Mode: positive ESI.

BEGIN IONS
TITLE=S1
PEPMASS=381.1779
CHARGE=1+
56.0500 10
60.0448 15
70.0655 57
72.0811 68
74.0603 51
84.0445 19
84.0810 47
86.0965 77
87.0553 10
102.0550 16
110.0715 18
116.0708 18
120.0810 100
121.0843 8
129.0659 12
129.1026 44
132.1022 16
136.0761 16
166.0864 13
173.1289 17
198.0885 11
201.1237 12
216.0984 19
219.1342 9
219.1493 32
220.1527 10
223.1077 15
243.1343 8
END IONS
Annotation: Small ions: 173.1289 C8H17N2O2+, 136.0761 C8H10NO+, 132.1022 C6H14NO2+, 129.1026 C6H13N2O+, 129.0659 C5H9N2O2+, 120.0810 C8H10N+, 116.0708 C5H10NO2+, 110.0715 C5H8N3+, 102.0550 C4H8NO2+, 87.0553 C3H7N2O+, 86.0965 C5H12N+, 84.0810 C5H10N+, 84.0445 C4H6NO+, 74.0603 C3H8NO+, 72.0811 C4H10N+, 70.0655 C4H8N+, 60.0448 C2H6NO+, 56.0500 C3H6N+. Often a marker: 136.0761 (tyrosine immonium), 120.0810 (phenylalanine immonium), 110.0715 (histidine immonium); isomers are possible. No confident formula. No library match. tR 1.3 min.

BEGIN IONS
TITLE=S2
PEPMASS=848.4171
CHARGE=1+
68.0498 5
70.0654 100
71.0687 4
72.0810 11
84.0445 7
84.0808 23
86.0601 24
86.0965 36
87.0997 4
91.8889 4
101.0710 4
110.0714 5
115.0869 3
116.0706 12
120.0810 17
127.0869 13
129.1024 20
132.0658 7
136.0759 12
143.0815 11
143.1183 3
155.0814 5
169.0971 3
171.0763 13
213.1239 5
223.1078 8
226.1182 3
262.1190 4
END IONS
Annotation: Small ions: 171.0763 C7H11N2O3+, 143.0815 C6H11N2O2+, 136.0759 C8H10NO+, 132.0658 C5H10NO3+, 129.1024 C6H13N2O+, 127.0869 C6H11N2O+, 120.0810 C8H10N+, 116.0706 C5H10NO2+, 110.0714 C5H8N3+, 86.0965 C5H12N+, 86.0601 C4H8NO+, 84.0808 C5H10N+, 84.0445 C4H6NO+, 72.0810 C4H10N+, 70.0654 C4H8N+. Often a marker: 120.0810 (phenylalanine immonium), 86.0965 (leucine or isoleucine immonium), 84.0808 (lysine or pipecolate immonium); isomers are possible. No confident formula. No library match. tR 2.7 min.

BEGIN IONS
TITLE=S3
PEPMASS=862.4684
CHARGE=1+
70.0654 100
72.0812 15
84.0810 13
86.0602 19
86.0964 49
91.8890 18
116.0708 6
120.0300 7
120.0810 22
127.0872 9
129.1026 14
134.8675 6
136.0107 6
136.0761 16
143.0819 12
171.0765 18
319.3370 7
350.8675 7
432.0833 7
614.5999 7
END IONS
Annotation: Small ions: 171.0765 C7H11N2O3+, 143.0819 C6H11N2O2+, 136.0761 C8H10NO+, 129.1026 C6H13N2O+, 127.0872 C6H11N2O+, 120.0810 C8H10N+, 116.0708 C5H10NO2+, 86.0964 C5H12N+, 86.0602 C4H8NO+, 84.0810 C5H10N+, 72.0812 C4H10N+, 70.0654 C4H8N+. Often a marker: 136.0761 (tyrosine immonium), 120.0810 (phenylalanine immonium), 86.0964 (leucine or isoleucine immonium); isomers are possible. No confident formula. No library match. tR 3.0 min.

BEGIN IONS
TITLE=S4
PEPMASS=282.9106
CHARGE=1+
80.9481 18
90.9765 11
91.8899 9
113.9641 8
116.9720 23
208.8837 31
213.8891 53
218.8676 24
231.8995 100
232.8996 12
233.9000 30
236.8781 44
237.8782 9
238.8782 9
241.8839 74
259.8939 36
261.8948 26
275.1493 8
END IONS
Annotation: Likely inorganic or metal-containing ion. (p = 0.80). tR 8.4 min.

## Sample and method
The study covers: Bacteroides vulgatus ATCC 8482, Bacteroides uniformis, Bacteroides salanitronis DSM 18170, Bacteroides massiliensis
Instrument: Q Exactive
Study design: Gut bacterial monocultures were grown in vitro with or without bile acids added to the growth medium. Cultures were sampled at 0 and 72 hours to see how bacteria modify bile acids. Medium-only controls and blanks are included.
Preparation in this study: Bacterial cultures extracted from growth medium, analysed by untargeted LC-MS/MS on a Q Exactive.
Material: bacterial culture
Strain: G000012845 | Parabacteroides distasonis CL03T12C09
Time: 72 h
Treatment: bile acids added
Project: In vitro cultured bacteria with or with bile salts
